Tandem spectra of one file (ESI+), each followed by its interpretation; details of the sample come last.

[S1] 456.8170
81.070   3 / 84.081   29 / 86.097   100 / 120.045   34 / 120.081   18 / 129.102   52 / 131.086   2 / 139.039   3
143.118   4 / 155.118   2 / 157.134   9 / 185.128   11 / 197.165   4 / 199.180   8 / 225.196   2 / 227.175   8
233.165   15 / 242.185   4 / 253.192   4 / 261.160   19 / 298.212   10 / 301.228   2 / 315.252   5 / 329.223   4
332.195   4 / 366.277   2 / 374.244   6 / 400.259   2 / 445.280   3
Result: Small ions: 157.134 C8H17N2O+, 129.102 C6H13N2O+, 120.081 C8H10N+, 86.097 C5H12N+, 84.081 C5H10N+. Often a marker: 120.081 (phenylalanine immonium), 86.097 (leucine or isoleucine immonium), 84.081 (lysine or pipecolate immonium); isomers are possible. No confident formula. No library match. Observed at 288 s.

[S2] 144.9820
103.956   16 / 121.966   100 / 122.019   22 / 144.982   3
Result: Reads as inorganic or metal-containing ion. Observed at 287 s.

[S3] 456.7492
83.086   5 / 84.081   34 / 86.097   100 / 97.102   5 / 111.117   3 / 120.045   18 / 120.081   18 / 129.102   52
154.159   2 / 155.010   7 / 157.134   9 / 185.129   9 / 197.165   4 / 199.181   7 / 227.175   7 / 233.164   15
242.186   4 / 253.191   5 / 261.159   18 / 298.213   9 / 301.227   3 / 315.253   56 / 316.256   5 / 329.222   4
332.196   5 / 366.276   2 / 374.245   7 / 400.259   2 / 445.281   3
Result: Small ions: 157.134 C8H17N2O+, 129.102 C6H13N2O+, 120.081 C8H10N+, 86.097 C5H12N+, 84.081 C5H10N+, 83.086 C6H11+. Often a marker: 120.081 (phenylalanine immonium), 86.097 (leucine or isoleucine immonium), 84.081 (lysine or pipecolate immonium); isomers are possible. No confident formula. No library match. Observed at 296 s.

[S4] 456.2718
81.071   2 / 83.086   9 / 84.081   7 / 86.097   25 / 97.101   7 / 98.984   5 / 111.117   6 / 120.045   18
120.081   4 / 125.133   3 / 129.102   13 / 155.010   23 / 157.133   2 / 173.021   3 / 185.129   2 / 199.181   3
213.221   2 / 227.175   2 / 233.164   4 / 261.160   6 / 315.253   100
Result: Tentatively the lipid LPE 15:0;O (C20H42NO8P, [M+H]+). Observed at 297 s.
Annotated peaks: m/z 315.253 C18H35O4+; m/z 155.010 C3H8O5P+; m/z 120.081 C8H10N+; m/z 120.045 C7H6NO+; m/z 111.117 C8H15+; m/z 98.984 H4O4P+; m/z 97.101 C7H13+; m/z 86.097 C5H12N+; m/z 84.081 C5H10N+; m/z 83.086 C6H11+

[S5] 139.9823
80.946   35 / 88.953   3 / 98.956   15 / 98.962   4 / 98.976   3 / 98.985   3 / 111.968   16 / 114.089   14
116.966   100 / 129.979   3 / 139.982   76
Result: Reads as inorganic or metal-containing ion. Observed at 291 s.

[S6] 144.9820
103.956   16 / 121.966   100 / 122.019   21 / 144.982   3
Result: Reads as inorganic or metal-containing ion. Observed at 293 s.

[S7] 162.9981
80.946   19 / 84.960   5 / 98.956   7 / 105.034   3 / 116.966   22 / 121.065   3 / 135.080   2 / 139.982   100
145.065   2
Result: Reads as inorganic or metal-containing ion. Observed at 302 s.

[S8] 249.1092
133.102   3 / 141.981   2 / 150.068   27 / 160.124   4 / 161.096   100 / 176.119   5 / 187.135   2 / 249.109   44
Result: Ion formula probably C12H18NaO4+. This scan alone may not settle the call. Observed at 300 s.
Annotated peaks: m/z 249.109 precursor; m/z 161.096 C11H13O+; m/z 150.068 C9H10O2+•

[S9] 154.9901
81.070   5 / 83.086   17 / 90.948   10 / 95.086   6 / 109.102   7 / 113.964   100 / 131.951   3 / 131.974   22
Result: Likely iron adduct ion: FeC4H7N2O+. Observed at 300 s.

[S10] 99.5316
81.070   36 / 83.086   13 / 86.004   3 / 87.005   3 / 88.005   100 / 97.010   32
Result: No confident formula. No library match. Observed at 297 s.

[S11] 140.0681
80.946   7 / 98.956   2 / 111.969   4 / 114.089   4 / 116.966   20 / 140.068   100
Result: Reads as inorganic or metal-containing ion. Observed at 289 s.

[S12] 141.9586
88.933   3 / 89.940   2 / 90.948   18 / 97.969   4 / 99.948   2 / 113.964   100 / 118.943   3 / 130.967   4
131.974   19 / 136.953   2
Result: Reads as inorganic or metal-containing ion. Observed at 302 s.

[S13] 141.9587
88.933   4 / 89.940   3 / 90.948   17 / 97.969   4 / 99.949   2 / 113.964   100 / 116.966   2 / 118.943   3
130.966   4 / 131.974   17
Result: Reads as inorganic or metal-containing ion. Observed at 289 s.

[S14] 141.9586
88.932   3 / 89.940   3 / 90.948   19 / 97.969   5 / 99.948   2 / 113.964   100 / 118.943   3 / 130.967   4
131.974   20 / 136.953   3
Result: Reads as inorganic or metal-containing ion. Observed at 296 s.

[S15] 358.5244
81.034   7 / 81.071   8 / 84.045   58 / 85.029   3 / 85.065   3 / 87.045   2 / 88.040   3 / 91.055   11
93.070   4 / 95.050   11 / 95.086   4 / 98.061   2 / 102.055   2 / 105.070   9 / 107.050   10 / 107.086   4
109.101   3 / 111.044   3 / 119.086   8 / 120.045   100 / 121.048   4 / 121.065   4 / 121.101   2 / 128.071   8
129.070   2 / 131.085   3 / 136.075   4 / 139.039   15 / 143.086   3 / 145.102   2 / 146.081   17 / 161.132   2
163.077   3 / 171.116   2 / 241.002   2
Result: Small ions: 146.081 C6H12NO3+, 139.039 C7H7O3+, 128.071 C6H10NO2+, 119.086 C9H11+, 107.050 C7H7O+, 105.070 C8H9+, 95.050 C6H7O+, 91.055 C7H7+, 84.045 C4H6NO+, 81.071 C6H9+. Often a marker: 84.045 (glutamate or glutamine fragment); isomers are possible. No confident formula. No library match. Observed at 288 s.

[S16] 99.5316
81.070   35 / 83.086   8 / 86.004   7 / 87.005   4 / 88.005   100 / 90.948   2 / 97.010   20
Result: No confident formula. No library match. Observed at 291 s.

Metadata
Species: Streptomyces albus
MS platform: Q Exactive
Preparation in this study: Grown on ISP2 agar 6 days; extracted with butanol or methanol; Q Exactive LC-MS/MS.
Medium: ISP2 agar
Strain: J1074
Time: 6 days
Title: Streptomyces albus J1074
